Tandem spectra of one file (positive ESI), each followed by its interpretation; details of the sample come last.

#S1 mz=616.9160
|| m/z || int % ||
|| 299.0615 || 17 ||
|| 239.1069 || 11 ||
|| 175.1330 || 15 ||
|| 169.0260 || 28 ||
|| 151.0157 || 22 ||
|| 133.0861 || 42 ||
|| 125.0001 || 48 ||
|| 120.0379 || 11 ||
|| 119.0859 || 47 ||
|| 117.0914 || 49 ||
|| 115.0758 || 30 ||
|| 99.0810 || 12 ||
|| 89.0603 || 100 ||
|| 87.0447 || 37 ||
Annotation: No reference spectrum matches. No confident formula. Fragments with one fitting formula: 119.0859 C9H11+, 117.0914 C6H13O2+, 115.0758 C6H11O2+, 99.0810 C6H11O+, 89.0603 C4H9O2+, 87.0447 C4H7O2+. Elutes at 2120 s.

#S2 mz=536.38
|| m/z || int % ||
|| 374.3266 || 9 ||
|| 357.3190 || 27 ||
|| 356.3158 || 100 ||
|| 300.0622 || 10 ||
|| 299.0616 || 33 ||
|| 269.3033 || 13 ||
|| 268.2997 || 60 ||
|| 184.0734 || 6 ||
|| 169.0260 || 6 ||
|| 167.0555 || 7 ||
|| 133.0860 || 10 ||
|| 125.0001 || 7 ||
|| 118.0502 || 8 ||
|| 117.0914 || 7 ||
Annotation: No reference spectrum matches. No confident formula. Fragments with one fitting formula: 118.0502 C4H8NO3+, 117.0914 C6H13O2+. Elutes at 2108 s.

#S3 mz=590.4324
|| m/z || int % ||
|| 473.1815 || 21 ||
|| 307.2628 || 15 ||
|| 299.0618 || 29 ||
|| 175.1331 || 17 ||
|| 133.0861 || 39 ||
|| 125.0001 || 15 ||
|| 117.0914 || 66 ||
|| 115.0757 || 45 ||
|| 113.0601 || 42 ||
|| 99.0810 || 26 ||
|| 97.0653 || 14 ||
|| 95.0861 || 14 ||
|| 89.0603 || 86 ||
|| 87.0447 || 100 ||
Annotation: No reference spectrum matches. No confident formula. Fragments with one fitting formula: 117.0914 C6H13O2+, 115.0757 C6H11O2+, 113.0601 C6H9O2+, 99.0810 C6H11O+, 97.0653 C6H9O+, 95.0861 C7H11+, 89.0603 C4H9O2+, 87.0447 C4H7O2+. Elutes at 2101 s.

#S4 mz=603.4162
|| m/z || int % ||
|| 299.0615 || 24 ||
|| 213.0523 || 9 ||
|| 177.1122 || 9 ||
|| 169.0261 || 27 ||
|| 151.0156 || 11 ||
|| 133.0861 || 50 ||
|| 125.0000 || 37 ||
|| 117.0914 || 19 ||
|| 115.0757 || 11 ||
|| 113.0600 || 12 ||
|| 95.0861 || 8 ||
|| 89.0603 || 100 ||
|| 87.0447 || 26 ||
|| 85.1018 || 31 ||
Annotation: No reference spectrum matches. No confident formula. Fragments with one fitting formula: 117.0914 C6H13O2+, 115.0757 C6H11O2+, 113.0600 C6H9O2+, 95.0861 C7H11+, 89.0603 C4H9O2+, 87.0447 C4H7O2+, 85.1018 C6H13+. Elutes at 2119 s.

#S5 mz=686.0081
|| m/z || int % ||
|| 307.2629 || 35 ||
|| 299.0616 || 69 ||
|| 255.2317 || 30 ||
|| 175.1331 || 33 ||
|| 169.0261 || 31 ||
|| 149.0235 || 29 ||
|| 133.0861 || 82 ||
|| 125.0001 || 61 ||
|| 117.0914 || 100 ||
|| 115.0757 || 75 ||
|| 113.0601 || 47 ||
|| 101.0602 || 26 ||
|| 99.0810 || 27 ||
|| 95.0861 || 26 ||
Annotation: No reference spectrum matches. No confident formula. Fragments with one fitting formula: 117.0914 C6H13O2+, 115.0757 C6H11O2+, 113.0601 C6H9O2+, 101.0602 C5H9O2+, 99.0810 C6H11O+, 95.0861 C7H11+. Elutes at 2100 s.

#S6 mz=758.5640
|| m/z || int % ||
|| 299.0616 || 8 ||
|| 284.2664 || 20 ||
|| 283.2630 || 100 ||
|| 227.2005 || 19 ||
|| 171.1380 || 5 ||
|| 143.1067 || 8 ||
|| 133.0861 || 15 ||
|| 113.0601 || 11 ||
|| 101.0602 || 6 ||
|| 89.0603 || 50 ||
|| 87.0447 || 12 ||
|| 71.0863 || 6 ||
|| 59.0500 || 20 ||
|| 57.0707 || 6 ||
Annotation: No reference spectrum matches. No confident formula. Fragments with one fitting formula: 113.0601 C6H9O2+, 101.0602 C5H9O2+, 89.0603 C4H9O2+, 87.0447 C4H7O2+, 71.0863 C5H11+, 59.0500 C3H7O+, 57.0707 C4H9+. Elutes at 2118 s.

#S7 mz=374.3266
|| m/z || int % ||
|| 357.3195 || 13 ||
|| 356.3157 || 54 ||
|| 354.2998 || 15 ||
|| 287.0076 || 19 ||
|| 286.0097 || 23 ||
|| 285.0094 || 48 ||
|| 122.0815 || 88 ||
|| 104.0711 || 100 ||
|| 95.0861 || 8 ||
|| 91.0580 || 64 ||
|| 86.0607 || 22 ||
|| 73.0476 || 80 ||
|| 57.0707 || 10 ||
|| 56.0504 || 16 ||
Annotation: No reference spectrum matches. No confident formula. Fragments with one fitting formula: 122.0815 C4H12NO3+, 104.0711 C4H10NO2+, 95.0861 C7H11+, 86.0607 C4H8NO+, 57.0707 C4H9+. Elutes at 2119 s.

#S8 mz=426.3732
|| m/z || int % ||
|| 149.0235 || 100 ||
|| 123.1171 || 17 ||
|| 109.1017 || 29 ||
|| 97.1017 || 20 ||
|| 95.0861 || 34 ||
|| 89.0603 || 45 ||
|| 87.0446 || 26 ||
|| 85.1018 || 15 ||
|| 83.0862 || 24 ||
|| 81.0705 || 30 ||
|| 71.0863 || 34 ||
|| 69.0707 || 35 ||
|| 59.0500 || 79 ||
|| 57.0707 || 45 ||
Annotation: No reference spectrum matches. No confident formula. Fragments with one fitting formula: 123.1171 C9H15+, 109.1017 C8H13+, 97.1017 C7H13+, 95.0861 C7H11+, 89.0603 C4H9O2+, 87.0446 C4H7O2+, 85.1018 C6H13+, 83.0862 C6H11+, 81.0705 C6H9+, 71.0863 C5H11+, 69.0707 C5H9+, 59.0500 C3H7O+, 57.0707 C4H9+. Elutes at 2111 s.

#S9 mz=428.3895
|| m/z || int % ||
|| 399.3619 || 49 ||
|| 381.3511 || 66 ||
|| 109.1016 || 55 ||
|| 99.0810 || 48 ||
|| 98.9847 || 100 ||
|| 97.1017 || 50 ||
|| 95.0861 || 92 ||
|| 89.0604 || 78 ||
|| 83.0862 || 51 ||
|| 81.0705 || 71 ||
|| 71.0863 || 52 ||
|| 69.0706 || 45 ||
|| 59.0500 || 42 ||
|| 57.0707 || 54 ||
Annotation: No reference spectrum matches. No confident formula. Fragments with one fitting formula: 109.1016 C8H13+, 99.0810 C6H11O+, 97.1017 C7H13+, 95.0861 C7H11+, 89.0604 C4H9O2+, 83.0862 C6H11+, 81.0705 C6H9+, 71.0863 C5H11+, 69.0706 C5H9+, 59.0500 C3H7O+, 57.0707 C4H9+. Elutes at 2120 s.

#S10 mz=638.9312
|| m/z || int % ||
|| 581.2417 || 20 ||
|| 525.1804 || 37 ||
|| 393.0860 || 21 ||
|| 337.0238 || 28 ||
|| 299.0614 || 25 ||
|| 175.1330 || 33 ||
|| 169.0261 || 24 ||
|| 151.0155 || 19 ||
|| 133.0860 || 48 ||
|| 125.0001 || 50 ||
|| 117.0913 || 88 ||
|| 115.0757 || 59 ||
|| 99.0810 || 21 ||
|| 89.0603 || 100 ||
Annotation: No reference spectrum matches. No confident formula. Fragments with one fitting formula: 117.0913 C6H13O2+, 115.0757 C6H11O2+, 99.0810 C6H11O+, 89.0603 C4H9O2+. Elutes at 2109 s.

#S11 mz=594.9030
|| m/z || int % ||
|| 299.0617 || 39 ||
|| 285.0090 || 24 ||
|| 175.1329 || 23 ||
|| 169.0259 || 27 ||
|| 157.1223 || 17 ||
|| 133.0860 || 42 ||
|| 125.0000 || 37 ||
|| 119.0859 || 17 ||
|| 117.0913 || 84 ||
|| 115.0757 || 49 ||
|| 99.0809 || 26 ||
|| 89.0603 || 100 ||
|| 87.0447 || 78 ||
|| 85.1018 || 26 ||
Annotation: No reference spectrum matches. No confident formula. Fragments with one fitting formula: 169.0259 C6H5N2O4+, 119.0859 C9H11+, 117.0913 C6H13O2+, 115.0757 C6H11O2+, 99.0809 C6H11O+, 89.0603 C4H9O2+, 87.0447 C4H7O2+, 85.1018 C6H13+. Elutes at 2105 s.

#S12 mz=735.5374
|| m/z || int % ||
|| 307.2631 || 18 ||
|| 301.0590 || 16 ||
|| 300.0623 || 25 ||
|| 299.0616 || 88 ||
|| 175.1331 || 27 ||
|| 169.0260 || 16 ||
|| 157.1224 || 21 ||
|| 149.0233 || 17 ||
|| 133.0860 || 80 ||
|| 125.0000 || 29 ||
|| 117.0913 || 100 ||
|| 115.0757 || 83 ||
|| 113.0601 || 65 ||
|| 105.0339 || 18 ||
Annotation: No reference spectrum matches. No confident formula. Fragments with one fitting formula: 117.0913 C6H13O2+, 115.0757 C6H11O2+, 113.0601 C6H9O2+. Elutes at 2112 s.

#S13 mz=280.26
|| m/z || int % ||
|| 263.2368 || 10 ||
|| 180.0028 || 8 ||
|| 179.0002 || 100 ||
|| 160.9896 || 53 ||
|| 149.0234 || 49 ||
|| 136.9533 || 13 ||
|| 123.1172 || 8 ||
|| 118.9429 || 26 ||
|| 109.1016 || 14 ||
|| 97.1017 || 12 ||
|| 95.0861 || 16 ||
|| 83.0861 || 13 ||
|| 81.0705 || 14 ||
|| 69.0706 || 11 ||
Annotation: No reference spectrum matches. No confident formula. Fragments with one fitting formula: 69.0706 C5H9+. Elutes at 2105 s.

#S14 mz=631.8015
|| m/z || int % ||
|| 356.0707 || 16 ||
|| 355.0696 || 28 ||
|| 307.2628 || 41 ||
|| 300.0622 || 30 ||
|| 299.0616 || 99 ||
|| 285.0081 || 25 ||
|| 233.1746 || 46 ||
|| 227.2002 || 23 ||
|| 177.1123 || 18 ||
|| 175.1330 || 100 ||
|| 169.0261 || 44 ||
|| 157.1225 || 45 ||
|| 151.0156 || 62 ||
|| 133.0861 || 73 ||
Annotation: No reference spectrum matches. No confident formula. Elutes at 2118 s.

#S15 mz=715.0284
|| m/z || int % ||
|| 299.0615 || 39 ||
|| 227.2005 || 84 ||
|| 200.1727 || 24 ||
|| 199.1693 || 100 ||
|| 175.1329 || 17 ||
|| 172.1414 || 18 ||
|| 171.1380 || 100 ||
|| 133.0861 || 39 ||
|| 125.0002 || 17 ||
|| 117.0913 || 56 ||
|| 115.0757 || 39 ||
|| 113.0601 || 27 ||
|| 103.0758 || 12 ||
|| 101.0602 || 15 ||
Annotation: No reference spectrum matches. No confident formula. Fragments with one fitting formula: 117.0913 C6H13O2+, 115.0757 C6H11O2+, 113.0601 C6H9O2+, 103.0758 C5H11O2+, 101.0602 C5H9O2+. Elutes at 2111 s.

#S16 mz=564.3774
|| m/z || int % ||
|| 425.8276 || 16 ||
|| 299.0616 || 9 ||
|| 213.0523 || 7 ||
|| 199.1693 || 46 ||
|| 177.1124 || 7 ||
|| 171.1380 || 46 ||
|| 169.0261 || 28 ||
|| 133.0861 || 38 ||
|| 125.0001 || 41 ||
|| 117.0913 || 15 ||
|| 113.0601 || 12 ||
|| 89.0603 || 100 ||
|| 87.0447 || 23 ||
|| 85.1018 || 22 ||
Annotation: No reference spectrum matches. No confident formula. Fragments with one fitting formula: 117.0913 C6H13O2+, 113.0601 C6H9O2+, 89.0603 C4H9O2+, 87.0447 C4H7O2+, 85.1018 C6H13+. Elutes at 2112 s.

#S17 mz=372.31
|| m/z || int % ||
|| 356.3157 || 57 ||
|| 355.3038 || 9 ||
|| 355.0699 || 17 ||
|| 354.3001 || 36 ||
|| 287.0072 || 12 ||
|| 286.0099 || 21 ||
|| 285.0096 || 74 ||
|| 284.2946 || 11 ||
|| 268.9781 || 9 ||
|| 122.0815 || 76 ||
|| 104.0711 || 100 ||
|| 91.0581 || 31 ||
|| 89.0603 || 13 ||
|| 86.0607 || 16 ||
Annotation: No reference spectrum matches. No confident formula. Fragments with one fitting formula: 122.0815 C4H12NO3+, 104.0711 C4H10NO2+, 89.0603 C4H9O2+, 86.0607 C4H8NO+. Elutes at 2108 s.

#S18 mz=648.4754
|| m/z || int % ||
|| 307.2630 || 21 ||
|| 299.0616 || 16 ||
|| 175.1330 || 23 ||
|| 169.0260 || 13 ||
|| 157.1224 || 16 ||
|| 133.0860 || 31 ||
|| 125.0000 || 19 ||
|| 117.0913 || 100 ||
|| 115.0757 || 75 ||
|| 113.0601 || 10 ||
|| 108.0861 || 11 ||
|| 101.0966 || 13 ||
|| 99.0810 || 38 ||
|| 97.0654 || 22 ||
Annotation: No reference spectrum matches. No confident formula. Fragments with one fitting formula: 117.0913 C6H13O2+, 115.0757 C6H11O2+, 113.0601 C6H9O2+, 101.0966 C6H13O+, 99.0810 C6H11O+, 97.0654 C6H9O+. Elutes at 2111 s.

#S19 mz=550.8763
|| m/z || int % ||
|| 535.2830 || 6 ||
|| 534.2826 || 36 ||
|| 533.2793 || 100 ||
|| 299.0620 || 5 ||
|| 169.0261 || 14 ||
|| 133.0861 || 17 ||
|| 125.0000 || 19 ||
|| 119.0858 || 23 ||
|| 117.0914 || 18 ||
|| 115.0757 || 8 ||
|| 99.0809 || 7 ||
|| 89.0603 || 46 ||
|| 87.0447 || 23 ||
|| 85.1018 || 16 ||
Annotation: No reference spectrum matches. No confident formula. Fragments with one fitting formula: 119.0858 C9H11+, 117.0914 C6H13O2+, 115.0757 C6H11O2+, 99.0809 C6H11O+, 89.0603 C4H9O2+, 87.0447 C4H7O2+, 85.1018 C6H13+. Elutes at 2118 s.

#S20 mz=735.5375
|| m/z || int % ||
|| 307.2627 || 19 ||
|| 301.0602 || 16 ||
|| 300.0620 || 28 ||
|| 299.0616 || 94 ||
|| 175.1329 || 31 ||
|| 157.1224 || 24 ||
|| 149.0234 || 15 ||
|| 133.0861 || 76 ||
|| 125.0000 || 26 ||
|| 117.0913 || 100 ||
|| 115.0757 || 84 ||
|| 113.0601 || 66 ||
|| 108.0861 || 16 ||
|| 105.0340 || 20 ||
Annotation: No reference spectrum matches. No confident formula. Fragments with one fitting formula: 117.0913 C6H13O2+, 115.0757 C6H11O2+, 113.0601 C6H9O2+. Elutes at 2101 s.

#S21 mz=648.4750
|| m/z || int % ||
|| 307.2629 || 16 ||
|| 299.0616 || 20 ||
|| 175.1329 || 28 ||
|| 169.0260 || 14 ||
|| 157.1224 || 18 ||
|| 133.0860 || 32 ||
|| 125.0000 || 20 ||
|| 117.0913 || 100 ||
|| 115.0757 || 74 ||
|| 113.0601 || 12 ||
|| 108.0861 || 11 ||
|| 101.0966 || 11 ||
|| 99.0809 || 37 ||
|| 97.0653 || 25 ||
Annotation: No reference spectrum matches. No confident formula. Fragments with one fitting formula: 117.0913 C6H13O2+, 115.0757 C6H11O2+, 113.0601 C6H9O2+, 101.0966 C6H13O+, 99.0809 C6H11O+, 97.0653 C6H9O+. Elutes at 2100 s.

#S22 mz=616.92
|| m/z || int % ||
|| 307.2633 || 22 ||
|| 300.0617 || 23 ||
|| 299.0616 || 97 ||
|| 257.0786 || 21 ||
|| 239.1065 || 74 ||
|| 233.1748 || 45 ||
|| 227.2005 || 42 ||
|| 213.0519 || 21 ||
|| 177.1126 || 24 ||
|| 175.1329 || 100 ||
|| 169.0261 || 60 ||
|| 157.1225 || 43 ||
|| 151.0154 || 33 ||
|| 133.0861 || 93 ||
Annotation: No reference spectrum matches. No confident formula. Elutes at 2109 s.

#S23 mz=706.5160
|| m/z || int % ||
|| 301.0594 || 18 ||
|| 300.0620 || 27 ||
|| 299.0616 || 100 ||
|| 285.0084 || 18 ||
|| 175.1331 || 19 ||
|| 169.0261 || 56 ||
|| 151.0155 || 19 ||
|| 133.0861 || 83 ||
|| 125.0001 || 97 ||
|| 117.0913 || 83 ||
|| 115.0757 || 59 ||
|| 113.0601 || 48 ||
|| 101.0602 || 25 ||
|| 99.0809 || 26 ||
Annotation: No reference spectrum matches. No confident formula. Fragments with one fitting formula: 117.0913 C6H13O2+, 115.0757 C6H11O2+, 113.0601 C6H9O2+, 101.0602 C5H9O2+, 99.0809 C6H11O+. Elutes at 2117 s.

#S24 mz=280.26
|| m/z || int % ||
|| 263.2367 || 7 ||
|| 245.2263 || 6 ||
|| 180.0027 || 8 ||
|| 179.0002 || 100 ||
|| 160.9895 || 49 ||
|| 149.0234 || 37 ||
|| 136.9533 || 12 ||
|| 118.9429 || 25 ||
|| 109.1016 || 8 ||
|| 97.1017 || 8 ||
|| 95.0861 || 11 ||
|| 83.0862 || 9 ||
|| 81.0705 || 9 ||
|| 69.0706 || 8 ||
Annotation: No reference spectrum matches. No confident formula. Fragments with one fitting formula: 69.0706 C5H9+. Elutes at 2116 s.

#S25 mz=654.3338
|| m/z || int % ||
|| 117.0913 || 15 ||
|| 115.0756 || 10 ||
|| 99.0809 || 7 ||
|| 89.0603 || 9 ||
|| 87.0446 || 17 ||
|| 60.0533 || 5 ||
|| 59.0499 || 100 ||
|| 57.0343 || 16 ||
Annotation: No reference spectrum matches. No confident formula. Fragments with one fitting formula: 117.0913 C6H13O2+, 115.0756 C6H11O2+, 99.0809 C6H11O+, 89.0603 C4H9O2+, 87.0446 C4H7O2+, 59.0499 C3H7O+, 57.0343 C3H5O+. Elutes at 2109 s.

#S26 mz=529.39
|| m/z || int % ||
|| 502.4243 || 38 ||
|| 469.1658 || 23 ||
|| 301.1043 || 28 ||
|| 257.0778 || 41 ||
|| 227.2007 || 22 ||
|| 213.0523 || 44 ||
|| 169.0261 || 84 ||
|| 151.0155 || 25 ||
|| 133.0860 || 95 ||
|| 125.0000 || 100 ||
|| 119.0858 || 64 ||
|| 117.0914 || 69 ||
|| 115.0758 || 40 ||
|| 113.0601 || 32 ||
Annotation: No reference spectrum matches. No confident formula. Fragments with one fitting formula: 119.0858 C9H11+, 117.0914 C6H13O2+, 115.0758 C6H11O2+, 113.0601 C6H9O2+. Elutes at 2112 s.

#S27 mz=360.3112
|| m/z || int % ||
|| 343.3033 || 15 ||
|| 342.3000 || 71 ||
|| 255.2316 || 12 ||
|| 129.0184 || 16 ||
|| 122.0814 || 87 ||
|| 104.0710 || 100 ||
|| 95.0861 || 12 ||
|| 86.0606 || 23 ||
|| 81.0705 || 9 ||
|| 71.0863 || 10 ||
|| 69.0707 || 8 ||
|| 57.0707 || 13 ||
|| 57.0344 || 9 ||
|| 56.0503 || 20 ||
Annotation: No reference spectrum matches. No confident formula. Fragments with one fitting formula: 122.0814 C4H12NO3+, 104.0710 C4H10NO2+, 95.0861 C7H11+, 86.0606 C4H8NO+, 81.0705 C6H9+, 71.0863 C5H11+, 69.0707 C5H9+, 57.0707 C4H9+, 57.0344 C3H5O+, 56.0503 C3H6N+. Elutes at 2112 s.

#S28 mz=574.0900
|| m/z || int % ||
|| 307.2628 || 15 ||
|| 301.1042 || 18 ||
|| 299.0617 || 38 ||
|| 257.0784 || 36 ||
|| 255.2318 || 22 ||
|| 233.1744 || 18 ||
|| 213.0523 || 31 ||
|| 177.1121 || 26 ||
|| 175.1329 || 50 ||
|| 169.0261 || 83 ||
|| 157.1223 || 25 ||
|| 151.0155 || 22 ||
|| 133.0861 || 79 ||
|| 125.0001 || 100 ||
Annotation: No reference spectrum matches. No confident formula. Elutes at 2113 s.

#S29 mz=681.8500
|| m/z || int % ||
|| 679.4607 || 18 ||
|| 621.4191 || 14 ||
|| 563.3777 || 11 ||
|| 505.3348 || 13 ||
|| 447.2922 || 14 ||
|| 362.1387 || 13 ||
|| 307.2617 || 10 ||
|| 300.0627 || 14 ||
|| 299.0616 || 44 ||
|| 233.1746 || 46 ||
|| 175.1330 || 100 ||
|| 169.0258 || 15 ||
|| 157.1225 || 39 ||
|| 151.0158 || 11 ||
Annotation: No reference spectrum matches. No confident formula. Fragments with one fitting formula: 169.0258 C6H5N2O4+. Elutes at 2118 s.

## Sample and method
Organism or sample type: Theonella swinhoei
MS platform: Q Exactive
Preparation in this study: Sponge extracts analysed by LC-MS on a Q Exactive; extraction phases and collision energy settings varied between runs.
Study: Theonella swinhoei (white chemotype)
Accession: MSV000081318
